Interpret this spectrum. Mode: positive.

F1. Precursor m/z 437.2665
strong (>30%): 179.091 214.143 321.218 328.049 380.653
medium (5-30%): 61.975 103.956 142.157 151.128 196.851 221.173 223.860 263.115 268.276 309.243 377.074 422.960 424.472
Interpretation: Ion formula probably C23H42KO5+. This ion alone may not settle the call. Much of the strong signal is not assigned to this ion. Eluted at 3.1 min.

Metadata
Source: Mus musculus
Preparation in this study: Plasma lipidomics by CSH column LC-QTOF (Agilent 6530B), positive mode, MS/MS of pooled samples.
Strain: NOD
Material: plasma
Method: CSH lipidomics, positive mode, MS/MS, Agilent 6530B QTOF
Health: diabetic
Dataset: Metabolomics Workbench ST000075 - GNPS - Combined Metabolomics and Lipidomics of Type 1 Diabetes (QTOF)
